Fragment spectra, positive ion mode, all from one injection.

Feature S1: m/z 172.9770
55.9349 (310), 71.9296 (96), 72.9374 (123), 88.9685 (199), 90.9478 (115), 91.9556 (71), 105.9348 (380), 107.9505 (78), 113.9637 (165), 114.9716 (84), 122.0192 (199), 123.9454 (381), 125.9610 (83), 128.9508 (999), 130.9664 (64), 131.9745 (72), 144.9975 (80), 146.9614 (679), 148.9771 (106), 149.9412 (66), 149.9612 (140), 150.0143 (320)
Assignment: Likely inorganic or metal-containing ion. (p = 0.80). Eluted at 0.4 min.

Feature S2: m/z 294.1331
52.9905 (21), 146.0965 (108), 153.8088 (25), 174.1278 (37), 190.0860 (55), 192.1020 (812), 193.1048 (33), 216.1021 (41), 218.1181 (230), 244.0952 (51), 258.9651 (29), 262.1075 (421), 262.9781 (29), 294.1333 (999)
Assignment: Neutral losses: CH4O to 262.1075. Tentative formulas, best first: C15H20NO5+ (80% of fragment height). If C15H20NO5+: peaks explained: 262.1075 C14H16NO4+, 244.0952 C14H14NO3+, 218.1181 C13H16NO2+, 216.1021 C13H14NO2+, 192.1020 C11H14NO2+, 190.0860 C11H12NO2+, 174.1278 C12H16N+, 146.0965 C10H12N+. Eluted at 0.4 min.

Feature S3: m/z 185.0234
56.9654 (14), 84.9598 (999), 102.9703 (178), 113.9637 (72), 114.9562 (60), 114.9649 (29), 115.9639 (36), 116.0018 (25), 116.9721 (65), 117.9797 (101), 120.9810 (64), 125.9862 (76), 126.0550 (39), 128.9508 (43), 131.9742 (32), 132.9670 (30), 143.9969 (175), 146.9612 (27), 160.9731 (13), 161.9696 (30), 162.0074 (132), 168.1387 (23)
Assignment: Likely calcium adduct ion: CaC5H9N2O3+. (p = 0.93). Eluted at 0.4 min.

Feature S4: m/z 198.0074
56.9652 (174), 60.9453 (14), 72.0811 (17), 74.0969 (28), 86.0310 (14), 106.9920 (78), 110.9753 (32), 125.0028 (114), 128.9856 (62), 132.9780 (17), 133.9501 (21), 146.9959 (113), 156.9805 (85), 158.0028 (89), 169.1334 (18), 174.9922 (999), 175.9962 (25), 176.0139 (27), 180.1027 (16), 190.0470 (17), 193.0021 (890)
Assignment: Likely calcium adduct ion: CaC6H8NO4+. (p = 0.94). Eluted at 0.4 min.

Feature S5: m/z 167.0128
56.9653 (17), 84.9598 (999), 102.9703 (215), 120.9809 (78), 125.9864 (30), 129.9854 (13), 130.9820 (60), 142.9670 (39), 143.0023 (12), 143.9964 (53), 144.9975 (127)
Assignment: Likely inorganic or metal-containing ion. (p = 0.80). Eluted at 0.4 min.

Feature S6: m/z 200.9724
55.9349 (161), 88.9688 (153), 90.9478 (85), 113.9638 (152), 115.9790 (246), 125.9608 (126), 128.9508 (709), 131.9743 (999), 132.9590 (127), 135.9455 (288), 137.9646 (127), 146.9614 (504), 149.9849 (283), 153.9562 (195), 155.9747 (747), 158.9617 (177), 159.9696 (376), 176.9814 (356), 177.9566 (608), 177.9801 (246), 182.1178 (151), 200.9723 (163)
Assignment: Likely iron adduct ion: FeC5H7NO4+. A better scan would help confirm this. (p = 0.95). Eluted at 0.4 min.

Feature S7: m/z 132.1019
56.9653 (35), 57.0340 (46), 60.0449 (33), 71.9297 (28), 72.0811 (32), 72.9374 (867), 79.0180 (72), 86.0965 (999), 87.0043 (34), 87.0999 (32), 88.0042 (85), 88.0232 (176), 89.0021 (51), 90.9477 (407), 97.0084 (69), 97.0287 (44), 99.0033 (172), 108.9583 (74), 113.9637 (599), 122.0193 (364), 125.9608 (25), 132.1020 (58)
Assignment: [M+H]+ of C6H13NO2; a weak lead is Leucine, CC(C)CC(N)C(=O)O or something close to it. Much of the strong signal is not assigned to this ion. Eluted at 0.4 min.

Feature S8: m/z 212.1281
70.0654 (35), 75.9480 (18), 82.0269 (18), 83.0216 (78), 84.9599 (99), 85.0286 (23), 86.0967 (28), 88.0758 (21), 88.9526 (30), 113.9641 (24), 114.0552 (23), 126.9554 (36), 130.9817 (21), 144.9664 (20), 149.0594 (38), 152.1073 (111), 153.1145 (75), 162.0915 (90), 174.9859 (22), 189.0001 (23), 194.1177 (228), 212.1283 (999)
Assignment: Likely formula C11H17NO3 ([M+H]+, ion C11H18NO3+). (p = 0.84). Eluted at 0.4 min.
Assigned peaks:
  m/z 212.1283 C11H18NO3+ (precursor)
  m/z 194.1177 C11H16NO2+ (loss of H2O)
  m/z 162.0915 C10H12NO+ (loss of CH6O2)
  m/z 152.1073 C9H14NO+ (loss of C2H4O2)
  m/z 149.0594 C9H9O2+ (loss of C2H9NO)
  m/z 114.0552 C5H8NO2+ (loss of C6H10O)
  m/z 88.0758 C4H10NO+
  m/z 86.0967 C5H12N+
  m/z 70.0654 C4H8N+

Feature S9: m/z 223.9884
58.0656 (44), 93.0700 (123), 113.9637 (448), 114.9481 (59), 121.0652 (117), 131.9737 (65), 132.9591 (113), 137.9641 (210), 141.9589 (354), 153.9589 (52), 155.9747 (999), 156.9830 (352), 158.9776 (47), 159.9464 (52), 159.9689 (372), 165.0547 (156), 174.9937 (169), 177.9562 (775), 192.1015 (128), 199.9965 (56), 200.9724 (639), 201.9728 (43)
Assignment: Likely inorganic or metal-containing ion. (p = 0.80). Eluted at 0.4 min.

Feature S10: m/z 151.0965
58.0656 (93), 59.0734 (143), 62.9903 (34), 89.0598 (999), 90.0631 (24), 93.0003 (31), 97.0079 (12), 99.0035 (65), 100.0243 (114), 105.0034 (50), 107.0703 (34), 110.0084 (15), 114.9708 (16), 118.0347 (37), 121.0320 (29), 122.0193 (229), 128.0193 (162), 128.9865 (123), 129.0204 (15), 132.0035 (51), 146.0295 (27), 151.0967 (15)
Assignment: Likely Triethylene glycol, OCCOCCOCCO (C6H14O4, [M+H]+). Class: Organooxygen compounds. (p = 0.72). Eluted at 0.4 min.
Assigned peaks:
  m/z 151.0967 C6H15O4+ (precursor)
  m/z 89.0598 C4H9O2+ from *CCOCCO
Candidates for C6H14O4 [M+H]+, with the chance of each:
  Triethylene glycol, OCCOCCOCCO: 72%
  other: 28%

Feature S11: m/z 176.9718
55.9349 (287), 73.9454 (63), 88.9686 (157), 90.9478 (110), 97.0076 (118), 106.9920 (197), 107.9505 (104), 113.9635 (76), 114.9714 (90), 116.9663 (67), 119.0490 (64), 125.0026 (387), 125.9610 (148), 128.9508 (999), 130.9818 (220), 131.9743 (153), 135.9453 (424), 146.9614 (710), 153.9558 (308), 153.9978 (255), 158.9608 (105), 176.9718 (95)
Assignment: Likely inorganic or metal-containing ion. (p = 0.80). Eluted at 0.4 min.

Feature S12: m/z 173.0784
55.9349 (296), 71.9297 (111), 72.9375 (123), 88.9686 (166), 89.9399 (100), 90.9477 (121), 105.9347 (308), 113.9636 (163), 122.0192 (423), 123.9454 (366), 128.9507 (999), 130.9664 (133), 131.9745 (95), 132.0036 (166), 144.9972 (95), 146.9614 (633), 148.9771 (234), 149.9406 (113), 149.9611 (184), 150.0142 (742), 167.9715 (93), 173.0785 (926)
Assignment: Composition C6H14NaO4+; not identified further. This ion alone may not settle the call. Much of the strong signal is not assigned to this ion. Eluted at 0.4 min.

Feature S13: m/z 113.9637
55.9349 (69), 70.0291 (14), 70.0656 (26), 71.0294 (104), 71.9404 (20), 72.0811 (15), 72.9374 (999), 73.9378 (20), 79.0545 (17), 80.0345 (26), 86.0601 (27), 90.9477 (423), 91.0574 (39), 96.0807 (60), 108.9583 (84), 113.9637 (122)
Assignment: Likely iron adduct ion: FeC2H4NO+. (p = 0.97). Eluted at 0.4 min.

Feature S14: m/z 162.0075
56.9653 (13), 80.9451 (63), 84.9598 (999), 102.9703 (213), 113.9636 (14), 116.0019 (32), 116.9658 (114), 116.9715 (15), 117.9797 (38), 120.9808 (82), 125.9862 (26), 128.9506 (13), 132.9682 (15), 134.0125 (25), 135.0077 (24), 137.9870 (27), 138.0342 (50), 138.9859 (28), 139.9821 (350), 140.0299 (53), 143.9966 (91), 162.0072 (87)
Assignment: Likely inorganic or metal-containing ion. (p = 0.80). Eluted at 0.4 min.

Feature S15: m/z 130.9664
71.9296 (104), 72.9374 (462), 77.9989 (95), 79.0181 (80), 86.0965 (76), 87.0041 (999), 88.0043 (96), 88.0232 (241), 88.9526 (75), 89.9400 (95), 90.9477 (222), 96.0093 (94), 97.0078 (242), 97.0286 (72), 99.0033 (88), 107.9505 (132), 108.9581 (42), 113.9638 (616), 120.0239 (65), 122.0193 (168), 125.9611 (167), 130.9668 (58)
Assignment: Likely iron adduct ion: FeC2H5NO2+. (p = 0.97). Eluted at 0.5 min.

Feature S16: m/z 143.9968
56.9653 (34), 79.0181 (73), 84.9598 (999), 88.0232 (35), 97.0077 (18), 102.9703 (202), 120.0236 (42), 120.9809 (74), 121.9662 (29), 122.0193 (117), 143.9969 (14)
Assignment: Likely inorganic or metal-containing ion. (p = 0.80). Eluted at 0.5 min.

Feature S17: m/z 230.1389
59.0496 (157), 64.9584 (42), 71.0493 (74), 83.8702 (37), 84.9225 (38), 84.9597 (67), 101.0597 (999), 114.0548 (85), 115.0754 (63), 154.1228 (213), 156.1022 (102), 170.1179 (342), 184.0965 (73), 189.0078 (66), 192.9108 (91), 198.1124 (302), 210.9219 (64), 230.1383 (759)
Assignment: Likely formula C11H19NO4 ([M+H]+, ion C11H20NO4+). (p = 0.73). Eluted at 0.5 min.
Assigned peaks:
  m/z 230.1383 C11H20NO4+ (precursor)
  m/z 198.1124 C10H16NO3+ (loss of CH4O)
  m/z 184.0965 C9H14NO3+ (loss of C2H6O)
  m/z 170.1179 C9H16NO2+ (loss of C2H4O2)
  m/z 156.1022 C8H14NO2+ (loss of C3H6O2)
  m/z 154.1228 C9H16NO+ (loss of C2H4O3)
  m/z 115.0754 C6H11O2+
  m/z 114.0548 C5H8NO2+
  m/z 101.0597 C5H9O2+
  m/z 71.0493 C4H7O+
  m/z 59.0496 C3H7O+

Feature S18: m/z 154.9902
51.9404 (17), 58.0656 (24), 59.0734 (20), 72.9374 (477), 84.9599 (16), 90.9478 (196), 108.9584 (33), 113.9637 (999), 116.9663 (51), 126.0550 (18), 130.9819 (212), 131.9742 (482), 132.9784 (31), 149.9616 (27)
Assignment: Likely inorganic or metal-containing ion. (p = 0.80). Eluted at 0.5 min.

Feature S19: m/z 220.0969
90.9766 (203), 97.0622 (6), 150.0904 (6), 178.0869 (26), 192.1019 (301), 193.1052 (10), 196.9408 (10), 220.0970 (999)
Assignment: Best ion formula, uncertain: C12H14NO3+. (p = 0.83). Eluted at 0.5 min.
Assigned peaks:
  m/z 220.0970 C12H14NO3+ (precursor)
  m/z 192.1019 C11H14NO2+ (loss of CO)
  m/z 178.0869 C10H12NO2+ (loss of C2H2O)

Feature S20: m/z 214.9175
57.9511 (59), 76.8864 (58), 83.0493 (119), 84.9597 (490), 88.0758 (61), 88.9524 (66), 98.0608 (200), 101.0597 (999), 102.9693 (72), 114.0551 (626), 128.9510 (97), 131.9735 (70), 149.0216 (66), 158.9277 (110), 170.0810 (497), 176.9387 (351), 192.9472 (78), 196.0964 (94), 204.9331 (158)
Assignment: Likely inorganic or metal-containing ion. A better scan would help confirm this. (p = 0.78). Eluted at 0.5 min.

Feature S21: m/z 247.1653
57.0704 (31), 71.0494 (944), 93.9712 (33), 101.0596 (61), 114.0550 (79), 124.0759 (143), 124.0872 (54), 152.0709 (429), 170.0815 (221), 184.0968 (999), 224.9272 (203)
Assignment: Likely formula C11H19NO4 ([M+NH4]+, ion C11H23N2O4+). (p = 0.85). Eluted at 0.5 min.
Assigned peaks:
  m/z 184.0968 C9H14NO3+ (loss of C2H9NO)
  m/z 170.0815 C8H12NO3+ (loss of C3H11NO)
  m/z 152.0709 C8H10NO2+ (loss of C3H13NO2)
  m/z 124.0759 C7H10NO+
  m/z 114.0550 C5H8NO2+
  m/z 101.0596 C5H9O2+
  m/z 71.0494 C4H7O+

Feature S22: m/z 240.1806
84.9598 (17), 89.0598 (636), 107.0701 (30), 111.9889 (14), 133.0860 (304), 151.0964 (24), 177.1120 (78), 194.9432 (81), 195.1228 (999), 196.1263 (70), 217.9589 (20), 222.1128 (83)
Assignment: Likely 3,6,9,12-Tetraoxatetradecan-1-ol, CCOCCOCCOCCOCCO (C10H22O5, [M+NH4]+). (p = 0.73). Eluted at 0.6 min.
Assigned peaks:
  m/z 195.1228 C8H19O5+ (loss of C2H7N)
  m/z 177.1120 C8H17O4+ (loss of C2H9NO)
  m/z 89.0598 C4H9O2+
Candidates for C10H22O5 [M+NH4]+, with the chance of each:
  3,6,9,12-Tetraoxatetradecan-1-ol, CCOCCOCCOCCOCCO: 73%
  other: 27%

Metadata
Acquired on: Q Exactive
Preparation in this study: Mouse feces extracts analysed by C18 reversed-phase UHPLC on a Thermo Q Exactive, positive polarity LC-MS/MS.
Run type: standard
Title: SEED - Fpr1
Tags: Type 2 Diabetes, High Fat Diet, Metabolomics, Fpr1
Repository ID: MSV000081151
